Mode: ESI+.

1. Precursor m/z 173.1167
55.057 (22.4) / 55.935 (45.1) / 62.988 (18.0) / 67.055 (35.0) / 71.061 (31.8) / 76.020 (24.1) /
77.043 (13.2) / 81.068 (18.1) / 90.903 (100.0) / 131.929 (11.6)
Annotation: Small ions: 67.055 C5H7+. No confident formula. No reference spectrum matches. RT = 1245 s

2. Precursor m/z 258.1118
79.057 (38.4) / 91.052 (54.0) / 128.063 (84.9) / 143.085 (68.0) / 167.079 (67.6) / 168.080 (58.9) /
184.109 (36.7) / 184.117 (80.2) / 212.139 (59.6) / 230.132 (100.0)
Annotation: Likely formula C15H15NO3 ([M+H]+, ion C15H16NO3+). Much of the strong signal is not assigned to this ion. RT = 1244 s

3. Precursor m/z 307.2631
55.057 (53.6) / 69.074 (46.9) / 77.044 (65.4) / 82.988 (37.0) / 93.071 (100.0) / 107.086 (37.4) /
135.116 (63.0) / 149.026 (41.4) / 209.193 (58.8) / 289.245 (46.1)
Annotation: Ion formula C20H35O2+; adduct and structure open. Much of the strong signal is not assigned to this ion. RT = 1262 s

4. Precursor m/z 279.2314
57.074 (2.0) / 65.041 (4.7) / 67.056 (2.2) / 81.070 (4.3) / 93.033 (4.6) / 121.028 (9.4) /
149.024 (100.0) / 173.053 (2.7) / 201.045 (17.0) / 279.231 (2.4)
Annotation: Tentative composition C18H31O2+. This spectrum alone may not be enough to confirm it. Much of the strong signal is not assigned to this ion. RT = 1245 s

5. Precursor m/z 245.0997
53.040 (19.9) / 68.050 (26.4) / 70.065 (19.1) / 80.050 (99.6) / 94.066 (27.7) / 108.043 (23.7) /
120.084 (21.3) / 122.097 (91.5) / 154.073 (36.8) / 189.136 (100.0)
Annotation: Small ions: 94.066 C6H8N+, 70.065 C4H8N+, 68.050 C4H6N+. Often a marker: 70.065 (proline immonium); isomers are possible. No confident formula. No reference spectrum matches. RT = 1251 s

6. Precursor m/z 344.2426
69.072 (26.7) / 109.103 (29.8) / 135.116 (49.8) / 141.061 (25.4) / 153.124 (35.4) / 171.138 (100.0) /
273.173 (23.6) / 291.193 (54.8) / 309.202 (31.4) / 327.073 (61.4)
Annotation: Ion formula C18H34NO5+; adduct and structure open. RT = 1256 s

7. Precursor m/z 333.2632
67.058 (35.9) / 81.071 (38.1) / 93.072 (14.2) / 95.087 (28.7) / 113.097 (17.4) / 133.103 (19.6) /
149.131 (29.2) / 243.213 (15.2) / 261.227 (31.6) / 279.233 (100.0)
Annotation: Precursor loses 3 H2O to 279.233. Small ions: 113.097 C7H13O+. No confident formula. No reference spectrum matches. RT = 1245 s

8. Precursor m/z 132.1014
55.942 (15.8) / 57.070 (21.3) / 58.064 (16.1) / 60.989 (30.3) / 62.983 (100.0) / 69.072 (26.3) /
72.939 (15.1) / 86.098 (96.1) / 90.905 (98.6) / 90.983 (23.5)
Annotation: Likely formula C6H13NO2 ([M+H]+, ion C6H14NO2+). Much of the strong signal is not assigned to this ion. RT = 1253 s

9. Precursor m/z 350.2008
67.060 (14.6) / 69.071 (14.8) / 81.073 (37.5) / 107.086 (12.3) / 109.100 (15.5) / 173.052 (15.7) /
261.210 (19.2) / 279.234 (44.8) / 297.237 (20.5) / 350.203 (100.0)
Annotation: Small ions: 107.086 C8H11+. No confident formula. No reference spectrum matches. RT = 1255 s

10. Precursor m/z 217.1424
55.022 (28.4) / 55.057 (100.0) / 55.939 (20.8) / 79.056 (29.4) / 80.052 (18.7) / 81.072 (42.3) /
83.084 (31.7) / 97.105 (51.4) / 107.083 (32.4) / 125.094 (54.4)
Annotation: Likely formula C11H20O4 ([M+H]+, ion C11H21O4+). Much of the strong signal is not assigned to this ion. RT = 1262 s

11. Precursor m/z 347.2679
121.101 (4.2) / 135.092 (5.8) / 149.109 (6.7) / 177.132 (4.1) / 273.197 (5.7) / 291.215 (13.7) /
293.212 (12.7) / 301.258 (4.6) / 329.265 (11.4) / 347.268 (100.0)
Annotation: Small ions: 121.101 C9H13+. No confident formula. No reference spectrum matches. RT = 1244 s

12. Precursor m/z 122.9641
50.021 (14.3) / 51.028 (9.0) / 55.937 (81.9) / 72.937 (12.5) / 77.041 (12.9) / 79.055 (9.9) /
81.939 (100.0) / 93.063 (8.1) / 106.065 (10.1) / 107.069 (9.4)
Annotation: Likely inorganic or metal-containing ion. RT = 1264 s

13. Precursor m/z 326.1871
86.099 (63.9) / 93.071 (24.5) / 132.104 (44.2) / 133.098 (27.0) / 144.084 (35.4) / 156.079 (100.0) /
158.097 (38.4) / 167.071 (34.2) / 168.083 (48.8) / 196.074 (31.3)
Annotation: Small ions: 158.097 C11H12N+, 93.071 C7H9+. No confident formula. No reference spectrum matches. RT = 1259 s

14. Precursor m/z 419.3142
57.075 (2.2) / 71.088 (9.9) / 91.056 (2.8) / 121.029 (3.2) / 144.104 (7.1) / 149.025 (100.0) (C8H5O3+) /
239.055 (13.6) / 365.222 (22.5)
Annotation: Likely formula C26H42O4 ([M+H]+, ion C26H43O4+). RT = 1252 s.
Ranked candidates for C26H42O4 [M+H]+: Diisononyl phthalate, CC(C)CCCCCCOC(=O)c1ccccc1C(=O)OCCCCCCC(C)C 25%; Octyl decyl phthalate, CCCCCCCCCCOC(=O)c1ccccc1C(=O)OCCCCCCCC 3%; Dinonyl phthalate, CCCCCCCCCOC(=O)c1ccccc1C(=O)OCCCCCCCCC 3%; something else 69%

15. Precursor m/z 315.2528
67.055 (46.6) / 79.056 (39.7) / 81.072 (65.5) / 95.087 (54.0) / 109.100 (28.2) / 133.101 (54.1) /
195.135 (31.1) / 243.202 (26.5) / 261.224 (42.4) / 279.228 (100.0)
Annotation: Small ions: 67.055 C5H7+. No confident formula. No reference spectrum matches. RT = 1245 s

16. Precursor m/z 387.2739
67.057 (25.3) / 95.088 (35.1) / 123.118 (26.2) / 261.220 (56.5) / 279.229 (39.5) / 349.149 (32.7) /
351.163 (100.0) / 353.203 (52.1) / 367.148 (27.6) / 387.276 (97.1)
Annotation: Small ions: 123.118 C9H15+. No confident formula. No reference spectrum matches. RT = 1245 s

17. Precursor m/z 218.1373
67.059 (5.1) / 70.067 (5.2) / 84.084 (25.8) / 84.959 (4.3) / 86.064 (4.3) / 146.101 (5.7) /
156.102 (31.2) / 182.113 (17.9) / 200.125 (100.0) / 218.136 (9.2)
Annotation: Tentative composition C13H17N2O+. What was isolated is the M+1 isotope of that ion. RT = 1254 s

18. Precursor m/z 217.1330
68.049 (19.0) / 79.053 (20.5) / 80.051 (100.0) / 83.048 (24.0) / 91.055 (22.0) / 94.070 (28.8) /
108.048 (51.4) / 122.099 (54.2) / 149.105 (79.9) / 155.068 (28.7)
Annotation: Likely formula C13H16N2O ([M+H]+, ion C13H17N2O+). Much of the strong signal is not assigned to this ion. RT = 1253 s

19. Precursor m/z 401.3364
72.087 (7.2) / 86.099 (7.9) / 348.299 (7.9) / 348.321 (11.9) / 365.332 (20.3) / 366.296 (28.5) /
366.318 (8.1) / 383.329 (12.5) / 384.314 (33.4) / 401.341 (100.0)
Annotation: Tentative composition C22H45N2O4+. RT = 1256 s

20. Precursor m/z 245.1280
70.068 (8.6) / 80.051 (87.5) / 94.064 (12.5) (C6H8N+) / 105.068 (8.1) / 108.046 (21.3) (C6H6NO+) / 120.081 (14.7) (C8H10N+) /
122.097 (100.0) (C8H12N+) / 150.093 (8.4) / 189.137 (66.7) / 217.135 (12.1) (C13H17N2O+)
Annotation: Tentative composition C14H17N2O2+. This spectrum alone may not be enough to confirm it. RT = 1254 s.
Ranked candidates for C14H16N2O2 [M+H]+: cyclo(L-Phe-D-Pro), O=C1NC(Cc2ccccc2)C(=O)N2CCCC12 32%; something else 68%

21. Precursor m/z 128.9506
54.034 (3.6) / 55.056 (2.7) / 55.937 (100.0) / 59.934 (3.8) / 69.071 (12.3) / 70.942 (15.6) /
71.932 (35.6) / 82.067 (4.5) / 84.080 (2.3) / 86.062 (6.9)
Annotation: Likely inorganic or metal-containing ion. RT = 1244 s

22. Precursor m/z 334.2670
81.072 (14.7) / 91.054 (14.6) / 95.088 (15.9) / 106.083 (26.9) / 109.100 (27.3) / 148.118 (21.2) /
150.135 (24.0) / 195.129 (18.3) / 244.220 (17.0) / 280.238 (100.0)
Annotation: Precursor loses 3 H2O to 280.238. Small ions: 91.054 C7H7+. No confident formula. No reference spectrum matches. RT = 1247 s

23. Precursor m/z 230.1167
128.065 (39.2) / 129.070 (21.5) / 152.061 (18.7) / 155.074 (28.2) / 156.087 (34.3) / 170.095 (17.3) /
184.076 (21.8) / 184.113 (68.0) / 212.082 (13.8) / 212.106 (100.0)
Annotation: Tentative composition C14H16NO2+. This spectrum alone may not be enough to confirm it. RT = 1252 s

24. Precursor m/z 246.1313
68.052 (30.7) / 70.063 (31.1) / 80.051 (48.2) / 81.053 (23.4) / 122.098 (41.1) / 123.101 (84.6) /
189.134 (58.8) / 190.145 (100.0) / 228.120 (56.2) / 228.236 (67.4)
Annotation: Precursor loses H2O to 228.120. No confident formula. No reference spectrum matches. RT = 1253 s

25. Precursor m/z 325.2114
69.076 (29.3) / 126.053 (48.4) / 138.055 (46.1) (C7H8NO2+) / 138.095 (32.3) / 140.105 (34.8) / 152.107 (50.8) (C9H14NO+) /
154.123 (48.7) (C9H16NO+) / 180.102 (100.0) (C10H14NO2+) / 182.093 (97.7) (C10H14O3+•) / 279.173 (39.3)
Annotation: Likely formula C17H28N2O4 ([M+H]+, ion C17H29N2O4+). RT = 1249 s

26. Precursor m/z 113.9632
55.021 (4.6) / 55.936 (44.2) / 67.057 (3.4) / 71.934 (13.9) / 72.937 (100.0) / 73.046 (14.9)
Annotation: Likely inorganic or metal-containing ion. RT = 1244 s

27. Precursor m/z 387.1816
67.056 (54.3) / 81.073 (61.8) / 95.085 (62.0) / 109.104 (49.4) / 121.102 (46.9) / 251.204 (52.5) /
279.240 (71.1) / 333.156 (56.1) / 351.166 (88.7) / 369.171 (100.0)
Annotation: Precursor loses H2O to 369.171. Small ions: 121.102 C9H13+, 95.085 C7H11+. No confident formula. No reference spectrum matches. RT = 1257 s

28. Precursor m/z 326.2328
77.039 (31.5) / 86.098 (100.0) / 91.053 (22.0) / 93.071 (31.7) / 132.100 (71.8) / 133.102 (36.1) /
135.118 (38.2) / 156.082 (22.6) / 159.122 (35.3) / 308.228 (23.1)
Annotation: Small ions: 135.118 C10H15+, 133.102 C10H13+, 77.039 C6H5+. No confident formula. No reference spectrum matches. RT = 1261 s

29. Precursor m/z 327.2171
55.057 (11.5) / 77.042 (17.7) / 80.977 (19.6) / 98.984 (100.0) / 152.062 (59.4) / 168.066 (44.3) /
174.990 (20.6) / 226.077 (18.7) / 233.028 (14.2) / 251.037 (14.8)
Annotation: Tentative composition C18H31O5+. This spectrum alone may not be enough to confirm it. Much of the strong signal is not assigned to this ion. RT = 1243 s

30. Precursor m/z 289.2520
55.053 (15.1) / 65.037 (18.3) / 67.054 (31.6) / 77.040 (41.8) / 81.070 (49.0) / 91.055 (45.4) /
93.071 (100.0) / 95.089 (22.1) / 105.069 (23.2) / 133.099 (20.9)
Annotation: Small ions: 91.055 C7H7+, 81.070 C6H9+, 67.054 C5H7+, 55.053 C4H7+. Often a marker: 91.055 (benzyl or tropylium); isomers are possible. No confident formula. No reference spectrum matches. RT = 1262 s

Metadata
Source given for the study: vinegar
Mass spectrometer: Agilent 5977B,  TripleTOF5600
Run details: material: commercial vinegar
Data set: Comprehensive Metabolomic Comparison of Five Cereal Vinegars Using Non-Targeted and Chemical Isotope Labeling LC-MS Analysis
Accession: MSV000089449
